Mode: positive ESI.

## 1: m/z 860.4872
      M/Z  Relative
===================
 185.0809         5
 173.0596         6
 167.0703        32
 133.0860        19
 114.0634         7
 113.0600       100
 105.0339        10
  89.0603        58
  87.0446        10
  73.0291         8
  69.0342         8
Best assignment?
Low-mass fragments fit 113.0600 C6H9O2+, 89.0603 C4H9O2+, 87.0446 C4H7O2+, 73.0291 C3H5O2+, 69.0342 C4H5O+. No formula scored well. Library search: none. It comes off at 824 s.

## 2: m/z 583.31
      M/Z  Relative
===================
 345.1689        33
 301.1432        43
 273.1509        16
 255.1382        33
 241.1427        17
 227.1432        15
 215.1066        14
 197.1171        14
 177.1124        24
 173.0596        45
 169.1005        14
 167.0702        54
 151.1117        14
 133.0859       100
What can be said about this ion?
No formula scored well. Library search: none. It comes off at 827 s.

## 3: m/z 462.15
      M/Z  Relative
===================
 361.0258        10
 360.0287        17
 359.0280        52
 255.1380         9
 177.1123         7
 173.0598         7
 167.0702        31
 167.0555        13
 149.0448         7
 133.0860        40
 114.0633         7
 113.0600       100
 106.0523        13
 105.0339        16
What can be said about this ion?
Reads as siloxane background ion. It comes off at 830 s.

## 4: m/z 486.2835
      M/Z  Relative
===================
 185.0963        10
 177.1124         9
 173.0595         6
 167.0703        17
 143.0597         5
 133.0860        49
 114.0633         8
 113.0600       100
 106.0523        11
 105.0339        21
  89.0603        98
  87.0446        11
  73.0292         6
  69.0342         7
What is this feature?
Low-mass fragments fit 113.0600 C6H9O2+, 89.0603 C4H9O2+, 87.0446 C4H7O2+, 73.0292 C3H5O2+, 69.0342 C4H5O+. No formula scored well. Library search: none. It comes off at 831 s.

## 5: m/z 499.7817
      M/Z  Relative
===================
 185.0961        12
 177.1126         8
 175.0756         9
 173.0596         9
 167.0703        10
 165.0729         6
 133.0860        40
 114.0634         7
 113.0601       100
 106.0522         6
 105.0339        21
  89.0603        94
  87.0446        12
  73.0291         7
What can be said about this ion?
Low-mass fragments fit 113.0601 C6H9O2+, 89.0603 C4H9O2+, 87.0446 C4H7O2+, 73.0291 C3H5O2+. No formula scored well. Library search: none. It comes off at 831 s.

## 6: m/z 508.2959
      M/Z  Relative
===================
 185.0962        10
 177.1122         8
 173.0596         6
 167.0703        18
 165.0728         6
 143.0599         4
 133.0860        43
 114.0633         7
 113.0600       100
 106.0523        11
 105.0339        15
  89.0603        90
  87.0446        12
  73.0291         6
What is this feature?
Low-mass fragments fit 113.0600 C6H9O2+, 89.0603 C4H9O2+, 87.0446 C4H7O2+, 73.0291 C3H5O2+. No formula scored well. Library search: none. It comes off at 832 s.

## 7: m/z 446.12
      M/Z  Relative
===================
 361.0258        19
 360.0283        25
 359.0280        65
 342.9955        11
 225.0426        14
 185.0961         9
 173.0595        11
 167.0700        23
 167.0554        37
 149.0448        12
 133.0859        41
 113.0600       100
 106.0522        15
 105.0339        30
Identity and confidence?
Reads as siloxane background ion. It comes off at 833 s.

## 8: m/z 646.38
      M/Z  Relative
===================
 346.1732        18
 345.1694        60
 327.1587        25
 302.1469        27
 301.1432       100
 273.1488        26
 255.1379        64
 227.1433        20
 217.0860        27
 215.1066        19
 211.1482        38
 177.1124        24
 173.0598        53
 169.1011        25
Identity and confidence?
No formula scored well. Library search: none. It comes off at 836 s.

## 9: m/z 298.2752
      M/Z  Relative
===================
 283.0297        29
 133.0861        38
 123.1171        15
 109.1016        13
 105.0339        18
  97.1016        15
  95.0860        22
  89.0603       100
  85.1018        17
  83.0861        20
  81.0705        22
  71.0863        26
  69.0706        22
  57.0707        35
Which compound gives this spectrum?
Low-mass fragments fit 123.1171 C9H15+, 109.1016 C8H13+, 97.1016 C7H13+, 95.0860 C7H11+, 89.0603 C4H9O2+, 85.1018 C6H13+, 83.0861 C6H11+, 81.0705 C6H9+, 71.0863 C5H11+, 69.0706 C5H9+, 57.0707 C4H9+. No formula scored well. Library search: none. It comes off at 836 s.

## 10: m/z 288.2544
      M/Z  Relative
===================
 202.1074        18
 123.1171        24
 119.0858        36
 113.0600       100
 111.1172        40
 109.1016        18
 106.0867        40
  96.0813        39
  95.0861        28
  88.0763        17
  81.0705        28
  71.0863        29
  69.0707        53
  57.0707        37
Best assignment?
Low-mass fragments fit 111.1172 C8H15+, 106.0867 C4H12NO2+, 88.0763 C4H10NO+, 81.0705 C6H9+, 71.0863 C5H11+, 69.0707 C5H9+, 57.0707 C4H9+. No formula scored well. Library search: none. It comes off at 836 s.

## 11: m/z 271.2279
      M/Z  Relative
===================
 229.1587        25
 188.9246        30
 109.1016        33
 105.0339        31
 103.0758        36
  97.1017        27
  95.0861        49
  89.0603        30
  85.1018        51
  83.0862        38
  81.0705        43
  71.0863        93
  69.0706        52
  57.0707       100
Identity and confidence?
Low-mass fragments fit 109.1016 C8H13+, 103.0758 C5H11O2+, 97.1017 C7H13+, 95.0861 C7H11+, 89.0603 C4H9O2+, 85.1018 C6H13+, 83.0862 C6H11+, 81.0705 C6H9+, 71.0863 C5H11+, 69.0706 C5H9+, 57.0707 C4H9+. No formula scored well. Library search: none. It comes off at 837 s.

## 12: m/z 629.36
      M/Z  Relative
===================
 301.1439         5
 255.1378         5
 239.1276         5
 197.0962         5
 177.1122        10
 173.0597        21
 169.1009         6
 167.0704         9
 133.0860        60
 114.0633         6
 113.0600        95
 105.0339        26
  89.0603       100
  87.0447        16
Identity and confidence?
Low-mass fragments fit 113.0600 C6H9O2+, 89.0603 C4H9O2+, 87.0447 C4H7O2+. No formula scored well. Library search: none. It comes off at 837 s.

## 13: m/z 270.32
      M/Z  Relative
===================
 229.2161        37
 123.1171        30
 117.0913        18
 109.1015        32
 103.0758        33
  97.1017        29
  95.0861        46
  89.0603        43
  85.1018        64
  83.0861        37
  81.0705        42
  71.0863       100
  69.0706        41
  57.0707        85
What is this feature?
Low-mass fragments fit 69.0706 C5H9+, 57.0707 C4H9+. No formula scored well. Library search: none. It comes off at 837 s.

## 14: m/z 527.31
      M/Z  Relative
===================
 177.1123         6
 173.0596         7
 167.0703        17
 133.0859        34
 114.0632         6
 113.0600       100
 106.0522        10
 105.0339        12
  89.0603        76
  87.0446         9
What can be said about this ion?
Low-mass fragments fit 113.0600 C6H9O2+, 89.0603 C4H9O2+, 87.0446 C4H7O2+. No formula scored well. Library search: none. It comes off at 838 s.

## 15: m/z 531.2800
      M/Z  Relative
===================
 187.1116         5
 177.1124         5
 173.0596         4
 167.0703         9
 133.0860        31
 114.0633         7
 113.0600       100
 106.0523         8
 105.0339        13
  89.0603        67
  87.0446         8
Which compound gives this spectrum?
Low-mass fragments fit 113.0600 C6H9O2+, 89.0603 C4H9O2+, 87.0446 C4H7O2+. No formula scored well. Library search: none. It comes off at 838 s.

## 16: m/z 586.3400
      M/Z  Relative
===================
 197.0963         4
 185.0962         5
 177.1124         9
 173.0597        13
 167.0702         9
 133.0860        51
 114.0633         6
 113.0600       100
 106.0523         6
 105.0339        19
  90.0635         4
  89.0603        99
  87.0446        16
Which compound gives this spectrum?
Low-mass fragments fit 113.0600 C6H9O2+, 89.0603 C4H9O2+, 87.0446 C4H7O2+. No formula scored well. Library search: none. It comes off at 838 s.

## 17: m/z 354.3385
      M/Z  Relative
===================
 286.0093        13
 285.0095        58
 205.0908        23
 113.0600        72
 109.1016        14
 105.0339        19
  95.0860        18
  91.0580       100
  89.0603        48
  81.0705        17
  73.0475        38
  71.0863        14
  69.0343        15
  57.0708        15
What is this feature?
Low-mass fragments fit 113.0600 C6H9O2+, 109.1016 C8H13+, 95.0860 C7H11+, 89.0603 C4H9O2+, 81.0705 C6H9+, 71.0863 C5H11+, 69.0343 C4H5O+, 57.0708 C4H9+. No formula scored well. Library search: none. It comes off at 839 s.

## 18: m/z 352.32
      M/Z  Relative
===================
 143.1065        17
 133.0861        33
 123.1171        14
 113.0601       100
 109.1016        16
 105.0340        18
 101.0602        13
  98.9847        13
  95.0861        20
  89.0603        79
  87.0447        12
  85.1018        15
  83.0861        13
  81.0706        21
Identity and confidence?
Low-mass fragments fit 123.1171 C9H15+, 113.0601 C6H9O2+, 109.1016 C8H13+, 101.0602 C5H9O2+, 95.0861 C7H11+, 89.0603 C4H9O2+, 87.0447 C4H7O2+, 85.1018 C6H13+, 83.0861 C6H11+, 81.0706 C6H9+. No formula scored well. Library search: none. It comes off at 839 s.

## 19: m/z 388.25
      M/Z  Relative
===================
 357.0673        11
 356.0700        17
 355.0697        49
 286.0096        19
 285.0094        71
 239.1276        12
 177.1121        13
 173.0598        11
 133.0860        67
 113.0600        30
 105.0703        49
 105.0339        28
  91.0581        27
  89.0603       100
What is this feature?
Likely magnesium adduct ion: MgC14H37N4O5Na+. It comes off at 840 s.

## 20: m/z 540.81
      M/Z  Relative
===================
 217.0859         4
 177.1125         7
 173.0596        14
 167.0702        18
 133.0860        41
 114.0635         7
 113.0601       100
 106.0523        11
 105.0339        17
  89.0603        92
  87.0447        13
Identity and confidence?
Low-mass fragments fit 113.0601 C6H9O2+, 89.0603 C4H9O2+, 87.0447 C4H7O2+. No formula scored well. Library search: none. It comes off at 840 s.

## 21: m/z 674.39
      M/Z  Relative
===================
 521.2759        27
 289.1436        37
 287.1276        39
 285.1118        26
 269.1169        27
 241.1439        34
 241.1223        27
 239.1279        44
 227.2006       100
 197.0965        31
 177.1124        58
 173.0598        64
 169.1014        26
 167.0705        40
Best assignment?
Low-mass fragments fit 169.1014 C13H13+. No formula scored well. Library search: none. It comes off at 842 s.

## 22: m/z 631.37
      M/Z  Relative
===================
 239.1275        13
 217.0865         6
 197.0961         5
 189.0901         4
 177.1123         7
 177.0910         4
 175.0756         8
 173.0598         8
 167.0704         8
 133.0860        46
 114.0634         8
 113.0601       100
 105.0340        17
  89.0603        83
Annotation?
Low-mass fragments fit 113.0601 C6H9O2+, 89.0603 C4H9O2+. No formula scored well. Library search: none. It comes off at 844 s.

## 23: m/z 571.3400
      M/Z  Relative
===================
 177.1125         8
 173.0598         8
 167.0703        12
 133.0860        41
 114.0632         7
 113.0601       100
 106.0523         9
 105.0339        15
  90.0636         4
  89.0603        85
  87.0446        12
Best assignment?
Low-mass fragments fit 113.0601 C6H9O2+, 89.0603 C4H9O2+, 87.0446 C4H7O2+. No formula scored well. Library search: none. It comes off at 845 s.

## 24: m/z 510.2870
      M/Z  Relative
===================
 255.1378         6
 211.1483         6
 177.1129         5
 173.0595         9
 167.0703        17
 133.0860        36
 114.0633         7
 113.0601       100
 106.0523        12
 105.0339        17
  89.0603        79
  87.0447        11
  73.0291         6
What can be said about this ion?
Low-mass fragments fit 113.0601 C6H9O2+, 89.0603 C4H9O2+, 87.0447 C4H7O2+, 73.0291 C3H5O2+. No formula scored well. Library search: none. It comes off at 847 s.

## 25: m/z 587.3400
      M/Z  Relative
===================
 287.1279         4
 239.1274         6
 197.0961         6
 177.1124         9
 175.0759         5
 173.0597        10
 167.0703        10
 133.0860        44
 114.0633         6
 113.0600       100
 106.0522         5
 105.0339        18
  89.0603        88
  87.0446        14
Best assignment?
Low-mass fragments fit 113.0600 C6H9O2+, 89.0603 C4H9O2+, 87.0446 C4H7O2+. No formula scored well. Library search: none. It comes off at 851 s.

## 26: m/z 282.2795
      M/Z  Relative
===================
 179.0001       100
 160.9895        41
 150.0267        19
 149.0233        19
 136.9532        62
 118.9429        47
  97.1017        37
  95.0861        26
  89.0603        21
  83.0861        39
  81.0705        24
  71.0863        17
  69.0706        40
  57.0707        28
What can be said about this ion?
Low-mass fragments fit 97.1017 C7H13+, 95.0861 C7H11+, 83.0861 C6H11+, 81.0705 C6H9+, 71.0863 C5H11+, 69.0706 C5H9+, 57.0707 C4H9+. No formula scored well. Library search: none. It comes off at 852 s.

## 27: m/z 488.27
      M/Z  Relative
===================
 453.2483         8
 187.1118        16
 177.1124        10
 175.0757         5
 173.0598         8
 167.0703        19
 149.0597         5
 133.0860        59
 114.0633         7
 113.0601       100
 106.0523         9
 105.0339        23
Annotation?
Low-mass fragments fit 113.0601 C6H9O2+. No formula scored well. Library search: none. It comes off at 852 s.

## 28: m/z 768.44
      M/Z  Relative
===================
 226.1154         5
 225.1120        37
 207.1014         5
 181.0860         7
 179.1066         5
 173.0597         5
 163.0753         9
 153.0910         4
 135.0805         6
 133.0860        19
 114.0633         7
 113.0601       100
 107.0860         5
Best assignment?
Low-mass fragments fit 113.0601 C6H9O2+, 107.0860 C8H11+. No formula scored well. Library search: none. It comes off at 853 s.

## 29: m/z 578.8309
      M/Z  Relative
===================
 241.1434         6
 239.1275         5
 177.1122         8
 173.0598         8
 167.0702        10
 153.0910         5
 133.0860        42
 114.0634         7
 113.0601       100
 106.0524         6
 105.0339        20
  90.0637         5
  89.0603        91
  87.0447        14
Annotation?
Low-mass fragments fit 113.0601 C6H9O2+, 89.0603 C4H9O2+, 87.0447 C4H7O2+. No formula scored well. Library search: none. It comes off at 853 s.

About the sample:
Species: Theonella swinhoei
Mass spectrometer: Q Exactive
Preparation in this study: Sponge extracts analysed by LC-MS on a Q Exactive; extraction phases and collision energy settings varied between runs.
Data set: Theonella swinhoei (white chemotype)
